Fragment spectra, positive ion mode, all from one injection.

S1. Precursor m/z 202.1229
102.0921	1
145.0887	1
173.0842	1
174.0919	38	C11H12NO+ (loss of C2H4)
175.0954	3
202.1233	100	C13H16NO+ precursor
Annotation: [M+H]+ of C13H15NO; best candidate, uncertain: 6-ethoxy-2,4-dimethylquinoline, CCOc1ccc2nc(C)cc(C)c2c1. Likely class: Quinolines and derivatives. Confidence 0.67. Observed at 4.1 min.
Chance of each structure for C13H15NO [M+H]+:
6-ethoxy-2,4-dimethylquinoline, CCOc1ccc2nc(C)cc(C)c2c1 0.67
none of these 0.33

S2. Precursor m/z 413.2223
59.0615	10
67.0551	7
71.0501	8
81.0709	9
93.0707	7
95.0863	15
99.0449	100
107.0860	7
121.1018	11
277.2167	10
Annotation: Ranked ion formulas (unconfirmed): C19H33N4O4S+, score 0.08. By mass alone: 121.1018 C9H13+, 107.0860 C8H11+, 95.0863 C7H11+, 93.0707 C7H9+, 81.0709 C6H9+, 67.0551 C5H7+, 59.0615 C2H7N2+. Observed at 4.2 min.

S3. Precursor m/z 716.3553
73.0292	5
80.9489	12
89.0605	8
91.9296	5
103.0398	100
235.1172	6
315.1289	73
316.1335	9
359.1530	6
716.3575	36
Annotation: By mass alone: 103.0398 C4H7O3+, 89.0605 C4H9O2+, 73.0292 C3H5O2+. Observed at 4.1 min.

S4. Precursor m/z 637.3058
57.0700	23	C4H9+
83.0490	40	C5H7O+
147.1173	40	C11H15+
337.0247	89
393.0876	41	C15H23O8P2+
469.1197	21	C21H27O8P2+
525.1824	59	C25H35O8P2+
581.2446	100	C29H43O8P2+ (loss of C4H8)
582.2485	19
637.3077	100	C33H51O8P2+ precursor
Annotation: Ion formula probably C33H51O8P2+. Confidence 0.77. Observed at 4.1 min.

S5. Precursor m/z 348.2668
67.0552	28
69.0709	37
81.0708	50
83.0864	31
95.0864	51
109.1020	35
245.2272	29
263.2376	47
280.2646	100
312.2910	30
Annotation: Neutral losses: HCl to 312.2910. By mass alone: 109.1020 C8H13+, 95.0864 C7H11+, 83.0864 C6H11+, 81.0708 C6H9+, 69.0709 C5H9+, 67.0552 C5H7+. Observed at 4.3 min.

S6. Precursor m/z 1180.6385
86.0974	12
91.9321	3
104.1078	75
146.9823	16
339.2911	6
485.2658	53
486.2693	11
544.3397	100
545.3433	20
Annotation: By mass alone: 104.1078 C5H14NO+, 86.0974 C5H12N+. Possible markers: 104.1078 (choline). Observed at 4.1 min.

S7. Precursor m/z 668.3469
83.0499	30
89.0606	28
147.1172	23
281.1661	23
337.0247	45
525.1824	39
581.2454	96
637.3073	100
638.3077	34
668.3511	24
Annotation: Neutral losses: CH5N to 637.3073. By mass alone: 89.0606 C4H9O2+. Possible markers: 89.0606 (polyethylene glycol unit). Observed at 4.1 min.

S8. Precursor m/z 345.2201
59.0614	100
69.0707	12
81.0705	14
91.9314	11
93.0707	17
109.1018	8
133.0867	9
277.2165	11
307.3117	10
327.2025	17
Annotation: Ranked ion formulas (unconfirmed): C20H29N2O3+, score 0.11. By mass alone: 109.1018 C8H13+, 93.0707 C7H9+, 81.0705 C6H9+, 69.0707 C5H9+, 59.0614 C2H7N2+. Observed at 4.0 min.

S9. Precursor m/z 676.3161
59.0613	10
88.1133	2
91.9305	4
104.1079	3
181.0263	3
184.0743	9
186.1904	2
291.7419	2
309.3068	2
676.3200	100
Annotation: Ion formula probably C33H53NNaO8P2+. This ion alone may not settle the call. Observed at 4.1 min.

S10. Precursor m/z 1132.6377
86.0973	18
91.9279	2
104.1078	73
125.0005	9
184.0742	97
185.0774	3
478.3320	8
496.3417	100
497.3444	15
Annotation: By mass alone: 104.1078 C5H14NO+, 86.0973 C5H12N+. Possible markers: 104.1078 (choline). Observed at 4.1 min.

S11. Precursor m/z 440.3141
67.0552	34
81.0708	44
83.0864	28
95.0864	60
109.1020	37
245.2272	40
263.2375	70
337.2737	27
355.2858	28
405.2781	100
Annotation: Ranked ion formulas (unconfirmed): C21H47NO6P+, score 0.40; C23H42N3O5+, score 0.09. Neutral losses: H2O + NH3 to 405.2781. By mass alone: 109.1020 C8H13+, 95.0864 C7H11+, 83.0864 C6H11+, 81.0708 C6H9+, 67.0552 C5H7+. Observed at 4.2 min.

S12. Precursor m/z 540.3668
59.0615	13
60.0816	9	C3H10N+
73.0292	8	C3H5O2+
86.0974	28	C5H12N+
89.0607	13	C4H9O2+
104.1078	100	C5H14NO+
125.0005	15	C2H6O4P+
147.0809	40	C10H11O+
184.0740	86
540.3657	44	C26H55NO8P+ precursor
Annotation: Tentatively the lipid LPC 18:0;O (C26H54NO8P, [M+H]+). Confidence 0.77. Observed at 4.2 min.

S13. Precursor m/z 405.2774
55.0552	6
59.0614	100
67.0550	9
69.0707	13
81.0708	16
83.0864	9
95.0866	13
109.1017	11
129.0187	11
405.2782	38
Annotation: Ranked ion formulas (unconfirmed): C23H37N2O4+, score 0.16. By mass alone: 109.1017 C8H13+, 95.0866 C7H11+, 83.0864 C6H11+, 81.0708 C6H9+, 69.0707 C5H9+, 67.0550 C5H7+, 59.0614 C2H7N2+, 55.0552 C4H7+. Observed at 4.2 min.

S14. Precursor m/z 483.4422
57.0709	35	C4H9+
71.0865	40	C5H11+
85.1022	27	C6H13+
89.0606	100
133.0865	34
315.1280	26
316.1325	23
317.1259	85
466.2237	31
467.2163	74
Annotation: Ion formula probably C30H59O4+. Likely class: Fatty Acyls. Confidence 0.57. Observed at 4.2 min.
Chance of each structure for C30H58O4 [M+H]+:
didodecyl hexanedioate, CCCCCCCCCCCCOC(=O)CCCCC(=O)OCCCCCCCCCCCC 0.05
bis(10-methylundecyl) hexanedioate, CC(C)CCCCCCCCCOC(=O)CCCCC(=O)OCCCCCCCCCC(C)C 0.05
none of these 0.90

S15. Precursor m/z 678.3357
57.0709	17	C4H9+
83.0500	27	C5H7O+
147.1173	25	C11H15+
337.0245	58
393.0874	28	C15H23O8P2+
525.1823	46	C25H35O8P2+
581.2446	75	C29H43O8P2+ (loss of C6H11N)
582.2482	16
637.3073	100	C33H51O8P2+ (loss of C2H3N)
638.3107	24
Annotation: Ion formula probably C35H54NO8P2+. This ion alone may not settle the call. Confidence 0.66. Observed at 4.2 min.

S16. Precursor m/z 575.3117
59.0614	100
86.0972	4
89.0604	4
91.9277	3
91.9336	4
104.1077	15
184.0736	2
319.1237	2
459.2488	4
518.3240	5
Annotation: By mass alone: 104.1077 C5H14NO+, 59.0614 C2H7N2+. Possible markers: 104.1077 (choline). Observed at 4.1 min.

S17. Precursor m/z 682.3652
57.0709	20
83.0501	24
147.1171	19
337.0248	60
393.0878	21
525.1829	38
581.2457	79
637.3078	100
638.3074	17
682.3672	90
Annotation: Neutral losses: C2H7N to 637.3078. By mass alone: 57.0709 C4H9+. Observed at 4.1 min.

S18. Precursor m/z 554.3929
60.0818	6	C3H10N+
86.0973	22	C5H12N+
104.1078	79	C5H14NO+
105.1110	3
125.0004	8	C2H6O4P+
184.0741	100
185.0773	3
478.3310	7	C24H49NO6P+ (loss of C2H8N2O)
496.3419	76	C24H51NO7P+ (loss of C2H6N2)
497.3454	15
Annotation: Ion C26H57N3O7P+, likely [M+NH4]+ of C26H53N2O7P; structure open. Confidence 0.72. Observed at 4.1 min.

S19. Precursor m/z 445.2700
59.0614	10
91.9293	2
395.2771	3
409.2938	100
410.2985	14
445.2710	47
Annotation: Neutral losses: HCl to 409.2938. By mass alone: 59.0614 C2H7N2+. Observed at 4.2 min.

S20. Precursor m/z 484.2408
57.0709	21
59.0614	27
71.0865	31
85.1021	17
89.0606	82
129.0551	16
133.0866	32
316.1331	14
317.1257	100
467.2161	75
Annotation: Ranked ion formulas (unconfirmed): C21H34N5O8+, score 0.25. Neutral losses: NH3 to 467.2161. By mass alone: 89.0606 C4H9O2+, 85.1021 C6H13+, 71.0865 C5H11+, 59.0614 C2H7N2+, 57.0709 C4H9+. Possible markers: 89.0606 (polyethylene glycol unit). Observed at 4.2 min.

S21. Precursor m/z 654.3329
57.0709	17	C4H9+
83.0501	20	C5H7O+
147.1174	20	C11H15+
337.0246	53
393.0878	28	C15H23O8P2+
525.1824	50	C25H35O8P2+
581.2450	93	C29H43O8P2+ (loss of C4H11N)
582.2484	20
637.3076	100	C33H51O8P2+ (loss of NH3)
638.3110	26
Annotation: Ion C33H54NO8P2+, likely [M+NH4]+ of C33H50O8P2; structure open. Confidence 0.70. Observed at 4.1 min.
Chance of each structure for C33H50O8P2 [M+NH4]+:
CC(C)(C)c1ccc(OP2(=O)OCC3(CO2)COP(=O)(Oc2ccc(C(C)(C)C)cc2C(C)(C)C)OC3)c(C(C)(C)C)c1 0.51
none of these 0.49

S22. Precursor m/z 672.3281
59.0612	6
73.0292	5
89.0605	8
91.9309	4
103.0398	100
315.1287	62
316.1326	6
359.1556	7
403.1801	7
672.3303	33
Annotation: By mass alone: 103.0398 C4H7O3+, 89.0605 C4H9O2+, 73.0292 C3H5O2+, 59.0612 C2H7N2+. Observed at 4.2 min.

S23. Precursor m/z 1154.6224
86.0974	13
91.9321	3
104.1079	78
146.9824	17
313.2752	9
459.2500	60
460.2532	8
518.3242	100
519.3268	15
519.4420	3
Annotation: By mass alone: 104.1079 C5H14NO+, 86.0974 C5H12N+. Possible markers: 104.1079 (choline). Observed at 4.1 min.

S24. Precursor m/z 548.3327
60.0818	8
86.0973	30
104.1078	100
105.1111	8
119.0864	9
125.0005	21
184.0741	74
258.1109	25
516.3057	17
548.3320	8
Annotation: By mass alone: 119.0864 C9H11+, 104.1078 C5H14NO+, 86.0973 C5H12N+, 60.0818 C3H10N+. Possible markers: 104.1078 (choline). Observed at 4.2 min.

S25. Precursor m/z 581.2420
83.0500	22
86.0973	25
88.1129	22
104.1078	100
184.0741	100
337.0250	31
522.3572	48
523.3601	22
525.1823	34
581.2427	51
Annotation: Neutral losses: C4H8 to 525.1823. By mass alone: 104.1078 C5H14NO+, 88.1129 C5H14N+, 86.0973 C5H12N+. Possible markers: 104.1078 (choline). Observed at 4.1 min.

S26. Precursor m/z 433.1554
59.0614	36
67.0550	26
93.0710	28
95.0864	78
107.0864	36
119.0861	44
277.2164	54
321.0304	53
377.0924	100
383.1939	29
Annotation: Neutral losses: C4H8 to 377.0924. By mass alone: 119.0861 C9H11+, 107.0864 C8H11+, 95.0864 C7H11+, 93.0710 C7H9+, 67.0550 C5H7+, 59.0614 C2H7N2+. Observed at 4.1 min.

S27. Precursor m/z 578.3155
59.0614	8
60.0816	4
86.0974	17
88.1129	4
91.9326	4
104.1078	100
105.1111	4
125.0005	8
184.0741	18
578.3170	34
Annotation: By mass alone: 104.1078 C5H14NO+, 86.0974 C5H12N+, 59.0614 C2H7N2+. Possible markers: 104.1078 (choline). Observed at 4.2 min.

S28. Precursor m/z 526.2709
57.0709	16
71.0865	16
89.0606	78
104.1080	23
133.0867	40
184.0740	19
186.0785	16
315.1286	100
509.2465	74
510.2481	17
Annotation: Neutral losses: NH3 to 509.2465. By mass alone: 104.1080 C5H14NO+, 89.0606 C4H9O2+, 71.0865 C5H11+, 57.0709 C4H9+. Possible markers: 104.1080 (choline), 89.0606 (polyethylene glycol unit). Observed at 4.1 min.

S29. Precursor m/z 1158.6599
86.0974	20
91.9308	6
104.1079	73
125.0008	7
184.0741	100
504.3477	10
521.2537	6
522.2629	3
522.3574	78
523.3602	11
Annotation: By mass alone: 104.1079 C5H14NO+, 86.0974 C5H12N+. Possible markers: 104.1079 (choline). Observed at 4.2 min.

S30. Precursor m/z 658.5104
59.0614	85
89.0606	100	C4H9O2+
104.1076	12
133.0866	41	C6H13O3+
177.1130	17	C8H17O4+
315.1294	19	C11H23O10+
459.2841	34	C20H43O11+
601.2777	18
641.3126	4
658.5074	21	C33H72NO11+ precursor
Annotation: Ion C33H72NO11+, likely [M+NH4]+ of C33H68O11; structure open. Likely class: Organooxygen compounds. Confidence 0.72. Observed at 4.1 min.
Chance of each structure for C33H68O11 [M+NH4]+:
C13-Alcohol-10-ethoxylate, CCCCCCCCCCCCCOCCOCCOCCOCCOCCOCCOCCOCCOCCOCCO 0.23
CCCCCCCCCCCC(C)OCCOCCOCCOCCOCCOCCOCCOCCOCCOCCO 0.16
none of these 0.61

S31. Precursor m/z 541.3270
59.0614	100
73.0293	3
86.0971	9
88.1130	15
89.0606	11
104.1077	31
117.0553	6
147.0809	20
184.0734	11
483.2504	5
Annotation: Ion formula C27H51NaO7P+; adduct and structure open. This ion alone may not settle the call. Much of the strong signal is not assigned to this ion. Observed at 4.0 min.

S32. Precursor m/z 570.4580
59.0614	30
88.1129	10
89.0606	100	C4H9O2+
104.1078	37
133.0865	52	C6H13O3+
177.1128	16	C8H17O4+
315.1284	23
371.2287	52	C16H35O9+
511.2848	11
570.4584	17	C29H64NO9+ precursor
Annotation: Ion formula probably C29H64NO9+. Confidence 0.61. Observed at 4.2 min.

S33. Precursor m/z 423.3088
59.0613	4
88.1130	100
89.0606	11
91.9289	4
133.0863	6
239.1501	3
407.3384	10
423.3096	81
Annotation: By mass alone: 89.0606 C4H9O2+, 88.1130 C5H14N+. Observed at 4.1 min.

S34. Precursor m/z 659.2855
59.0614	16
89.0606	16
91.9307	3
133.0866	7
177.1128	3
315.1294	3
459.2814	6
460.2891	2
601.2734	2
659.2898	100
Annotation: Ion formula probably C33H50NaO8P2+. This ion alone may not settle the call. Confidence 0.66. Observed at 4.1 min.

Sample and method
Acquired on: Q-Exactive
Preparation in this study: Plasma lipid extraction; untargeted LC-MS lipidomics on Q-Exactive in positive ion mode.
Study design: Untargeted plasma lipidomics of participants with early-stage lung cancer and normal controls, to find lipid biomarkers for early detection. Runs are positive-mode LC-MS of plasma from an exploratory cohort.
Run type: pooled QC
Study: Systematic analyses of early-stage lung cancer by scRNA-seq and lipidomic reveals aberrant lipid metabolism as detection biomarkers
